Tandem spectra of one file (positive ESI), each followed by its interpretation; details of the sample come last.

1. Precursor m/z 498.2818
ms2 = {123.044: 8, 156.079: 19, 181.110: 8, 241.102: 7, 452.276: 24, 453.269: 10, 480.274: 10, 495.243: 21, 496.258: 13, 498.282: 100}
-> Mass differences fit H2O to 480.274, CH2O2 to 452.276. It comes off at 3.2 min.

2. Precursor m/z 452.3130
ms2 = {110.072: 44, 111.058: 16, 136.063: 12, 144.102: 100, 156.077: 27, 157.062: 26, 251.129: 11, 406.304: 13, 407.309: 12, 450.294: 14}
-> Fragments with one fitting formula: 156.077 C6H10N3O2+. It comes off at 4.3 min.

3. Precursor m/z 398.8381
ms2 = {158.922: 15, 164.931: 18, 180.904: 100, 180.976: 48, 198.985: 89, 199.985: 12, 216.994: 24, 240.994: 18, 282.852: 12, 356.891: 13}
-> Reads as inorganic or metal-containing ion. Estimated probability 0.80. It comes off at 0.2 min.

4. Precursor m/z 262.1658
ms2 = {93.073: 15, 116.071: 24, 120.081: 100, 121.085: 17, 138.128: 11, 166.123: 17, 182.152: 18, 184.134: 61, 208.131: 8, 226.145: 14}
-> C12H24NO5+; most likely C12H23NO5 as [M+H]+. No structure assigned. Estimated probability 0.90. It comes off at 2.7 min.
Peak formulas, by exact mass: m/z 226.145 C12H20NO3+ (2 H2O lost); m/z 184.134 C10H18NO2+ (C2H6O3 lost); m/z 166.123 C10H16NO+ (C2H8O4 lost); m/z 138.128 C9H16N+; m/z 120.081 C8H10N+; m/z 116.071 C5H10NO2+

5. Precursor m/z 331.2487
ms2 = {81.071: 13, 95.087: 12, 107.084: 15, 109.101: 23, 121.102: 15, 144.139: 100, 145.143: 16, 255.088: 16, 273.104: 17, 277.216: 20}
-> Tentative composition C18H35O5+. Much of the strong signal is not assigned to this ion. It comes off at 4.4 min.

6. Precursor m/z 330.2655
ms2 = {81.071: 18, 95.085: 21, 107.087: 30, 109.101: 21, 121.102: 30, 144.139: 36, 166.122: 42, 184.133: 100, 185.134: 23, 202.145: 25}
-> Tentative composition C18H36NO4+. Estimated probability 0.71. It comes off at 4.4 min.
Peak formulas, by exact mass: m/z 202.145 C10H20NO3+; m/z 184.133 C10H18NO2+; m/z 121.102 C9H13+; m/z 109.101 C8H13+; m/z 107.087 C8H11+; m/z 95.085 C7H11+; m/z 81.071 C6H9+

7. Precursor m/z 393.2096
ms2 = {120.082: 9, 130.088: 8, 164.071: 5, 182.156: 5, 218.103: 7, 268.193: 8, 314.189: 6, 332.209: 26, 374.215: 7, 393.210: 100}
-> Fragments with one fitting formula: 130.088 C6H12NO2+. It comes off at 3.0 min.

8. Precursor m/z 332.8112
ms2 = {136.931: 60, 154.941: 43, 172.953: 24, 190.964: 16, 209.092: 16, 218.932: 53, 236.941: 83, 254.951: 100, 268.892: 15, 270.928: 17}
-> Unknown. It comes off at 0.3 min.

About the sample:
Sample origin: Rhinoceros unicornis
Mass spectrometer: maXis
Study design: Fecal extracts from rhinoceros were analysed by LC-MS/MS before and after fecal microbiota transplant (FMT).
Method: maXis C18 UHPLC positive
Material: feces
Extract: methanol
Data set: SD Zoo - Rhino FMT - Maxis
Tags: Rhino, fecal
